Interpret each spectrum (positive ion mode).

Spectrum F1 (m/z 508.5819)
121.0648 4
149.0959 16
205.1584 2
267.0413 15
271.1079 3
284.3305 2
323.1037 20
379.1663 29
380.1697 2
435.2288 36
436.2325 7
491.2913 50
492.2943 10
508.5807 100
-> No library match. No confident formula. Low-mass fragments fit 149.0959 C10H13O+, 121.0648 C8H9O+. Retention time: 0.4 min.

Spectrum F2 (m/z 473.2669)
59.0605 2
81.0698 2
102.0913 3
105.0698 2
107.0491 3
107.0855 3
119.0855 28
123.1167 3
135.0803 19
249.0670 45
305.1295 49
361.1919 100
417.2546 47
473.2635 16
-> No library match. No confident formula. Low-mass fragments fit 135.0803 C9H11O+, 119.0855 C9H11+. Retention time: 0.5 min.

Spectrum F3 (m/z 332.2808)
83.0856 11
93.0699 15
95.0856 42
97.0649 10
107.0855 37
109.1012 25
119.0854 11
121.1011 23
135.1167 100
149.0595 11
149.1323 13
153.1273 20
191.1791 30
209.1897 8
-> C18H38NO4+; most likely C18H34O4 as [M+NH4]+. No structure assigned. Retention time: 0.6 min.
Chance of each structure for C18H34O4 [M+NH4]+: CC(C)CC(C)(C#CC(C)(CC(C)C)OCCO)OCCO, p=0.29; none of these, p=0.71
Fragment ions: 83.0856 C6H11+; 93.0699 C7H9+; 95.0856 C7H11+; 97.0649 C6H9O+; 107.0855 C8H11+; 109.1012 C8H13+; 119.0854 C9H11+; 121.1011 C9H13+; 135.1167 C10H15+; 149.1323 C11H17+; 153.1273 C10H17O+

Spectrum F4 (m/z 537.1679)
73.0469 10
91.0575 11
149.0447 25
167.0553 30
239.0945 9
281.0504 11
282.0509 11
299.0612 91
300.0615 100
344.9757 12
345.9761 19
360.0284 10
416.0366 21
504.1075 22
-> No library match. No confident formula. Low-mass fragments fit 149.0447 C5H9O5+. Retention time: 0.7 min.

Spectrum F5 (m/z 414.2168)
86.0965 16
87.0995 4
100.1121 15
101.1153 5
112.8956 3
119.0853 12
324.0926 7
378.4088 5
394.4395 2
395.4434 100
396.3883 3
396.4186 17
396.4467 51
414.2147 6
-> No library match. No confident formula. Low-mass fragments fit 119.0853 C9H11+, 100.1121 C6H14N+, 86.0965 C5H12N+. Retention time: 0.8 min.

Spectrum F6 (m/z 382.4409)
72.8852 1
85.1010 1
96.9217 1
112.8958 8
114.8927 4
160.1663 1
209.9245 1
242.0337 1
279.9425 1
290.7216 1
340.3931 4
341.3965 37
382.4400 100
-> Tentative composition C26H56N+. Retention time: 1.0 min.

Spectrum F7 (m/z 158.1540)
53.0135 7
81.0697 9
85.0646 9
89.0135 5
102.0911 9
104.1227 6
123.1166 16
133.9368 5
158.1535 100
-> C9H20NO+; most likely C9H19NO as [M+H]+. No structure assigned. Retention time: 1.4 min.
Chance of each structure for C9H19NO [M+H]+: 2,2,6,6-Tetramethyl-4-piperidinol, CC1(C)CC(O)CC(C)(C)N1, p=0.27; 3-amino-3,5,5-trimethylcyclohexan-1-ol, CC1(C)CC(O)CC(C)(N)C1, p=0.10; none of these, p=0.63
Fragment ions: 81.0697 C6H9+; 85.0646 C5H9O+; 102.0911 C5H12NO+; 123.1166 C9H15+; 158.1535 C9H20NO+ (precursor)

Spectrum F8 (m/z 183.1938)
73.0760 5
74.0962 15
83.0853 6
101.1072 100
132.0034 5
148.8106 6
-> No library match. No confident formula. Retention time: 1.5 min.

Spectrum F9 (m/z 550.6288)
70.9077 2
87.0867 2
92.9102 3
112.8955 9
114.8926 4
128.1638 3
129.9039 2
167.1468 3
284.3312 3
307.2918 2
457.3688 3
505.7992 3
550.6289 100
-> Tentative composition C38H80N+. Retention time: 2.2 min.

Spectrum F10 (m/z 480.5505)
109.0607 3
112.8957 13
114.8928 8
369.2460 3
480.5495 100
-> Tentative composition C33H70N+. Retention time: 4.0 min.

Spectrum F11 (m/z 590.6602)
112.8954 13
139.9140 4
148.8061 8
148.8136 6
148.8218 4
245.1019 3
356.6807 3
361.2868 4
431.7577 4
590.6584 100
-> Likely inorganic or metal-containing ion. Retention time: 4.2 min.

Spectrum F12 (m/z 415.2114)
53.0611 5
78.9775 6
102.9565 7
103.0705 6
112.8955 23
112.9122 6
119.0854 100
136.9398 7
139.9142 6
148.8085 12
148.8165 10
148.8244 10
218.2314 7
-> Tentative composition C24H31O6+. Retention time: 4.3 min.
Chance of each structure: Schizandrin, COc1cc2c(c(OC)c1OC)-c1c(cc(OC)c(OC)c1OC)CC(C)(O)C(C)C2 as [M+H-H2O]+, p=0.21; Dimethyldibenzylidene sorbitol, Cc1ccc(C2OC3COC(c4ccc(C)c(C)c4)OC3C(C(O)CO)O2)cc1C as [M+H]+, p=0.07; CCc1ccc(C2OC3COC(c4ccc(CC)cc4)OC3C(C(O)CO)O2)cc1 as [M+H]+, p=0.03; none of these, p=0.69
Fragment ions: 119.0854 C9H11+

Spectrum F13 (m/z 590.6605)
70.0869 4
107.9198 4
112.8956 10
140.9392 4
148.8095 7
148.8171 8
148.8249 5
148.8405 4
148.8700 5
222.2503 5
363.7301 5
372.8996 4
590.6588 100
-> Likely inorganic or metal-containing ion. Retention time: 4.7 min.

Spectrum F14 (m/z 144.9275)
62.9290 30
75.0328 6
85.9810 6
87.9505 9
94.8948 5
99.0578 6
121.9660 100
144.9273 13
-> Likely inorganic or metal-containing ion. Retention time: 10.3 min.

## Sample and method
Instrument: Thermo Fusion
Method: positive ion mode
Run type: standard
Material: metabolite standards
Project: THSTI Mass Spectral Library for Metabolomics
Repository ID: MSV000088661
